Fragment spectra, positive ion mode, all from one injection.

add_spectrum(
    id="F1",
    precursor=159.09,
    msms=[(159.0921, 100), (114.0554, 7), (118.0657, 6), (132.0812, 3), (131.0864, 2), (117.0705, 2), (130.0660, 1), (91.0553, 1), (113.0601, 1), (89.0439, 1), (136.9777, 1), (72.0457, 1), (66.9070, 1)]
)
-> Low-mass fragments fit 114.0554 C5H8NO2+, 113.0601 C6H9O2+. Eluted at 2.2 min.

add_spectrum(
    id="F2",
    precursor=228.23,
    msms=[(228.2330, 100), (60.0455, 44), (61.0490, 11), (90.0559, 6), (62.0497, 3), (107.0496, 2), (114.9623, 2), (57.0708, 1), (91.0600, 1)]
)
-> Unassigned. Eluted at 8.0 min.

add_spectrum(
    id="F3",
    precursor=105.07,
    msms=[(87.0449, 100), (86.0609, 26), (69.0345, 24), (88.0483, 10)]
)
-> Not annotated. Eluted at 11.9 min.

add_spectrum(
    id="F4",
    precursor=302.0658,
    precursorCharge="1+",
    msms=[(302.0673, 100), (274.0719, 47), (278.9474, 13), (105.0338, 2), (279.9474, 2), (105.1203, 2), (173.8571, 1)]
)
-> Not annotated. Eluted at 10.3 min.

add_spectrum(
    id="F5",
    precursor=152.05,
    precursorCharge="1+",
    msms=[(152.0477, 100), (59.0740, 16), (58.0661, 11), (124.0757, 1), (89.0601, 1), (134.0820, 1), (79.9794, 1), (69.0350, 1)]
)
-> Low-mass fragments fit 89.0601 C4H9O2+. Eluted at 16.4 min.

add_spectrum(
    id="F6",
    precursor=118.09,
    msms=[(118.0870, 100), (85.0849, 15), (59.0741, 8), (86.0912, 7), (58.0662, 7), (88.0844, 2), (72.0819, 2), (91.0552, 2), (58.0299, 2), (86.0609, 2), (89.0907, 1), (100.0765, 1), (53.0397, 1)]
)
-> Not annotated. Eluted at 6.6 min.

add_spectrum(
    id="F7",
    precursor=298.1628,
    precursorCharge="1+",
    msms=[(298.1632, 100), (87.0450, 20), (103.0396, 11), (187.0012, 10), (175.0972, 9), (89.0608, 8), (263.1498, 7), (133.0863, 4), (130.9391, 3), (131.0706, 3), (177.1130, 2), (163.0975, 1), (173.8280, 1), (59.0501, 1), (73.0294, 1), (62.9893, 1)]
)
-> Low-mass fragments fit 133.0863 C6H13O3+, 131.0706 C6H11O3+, 103.0396 C4H7O3+, 87.0450 C4H7O2+. Eluted at 3.4 min.

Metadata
Organism: Rhodospirillales_bacterium
Acquired on: Q Exactive
Study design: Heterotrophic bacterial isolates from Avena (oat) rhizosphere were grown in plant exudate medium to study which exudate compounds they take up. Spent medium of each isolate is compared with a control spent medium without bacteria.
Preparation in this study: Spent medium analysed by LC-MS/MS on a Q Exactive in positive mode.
Sample: material: spent medium; strain: URHD0017; method: Q Exactive, positive mode, LC-MS/MS; treatment: bacterial isolate incubation in plant exudates
Project: Avena isolates exudates uptake
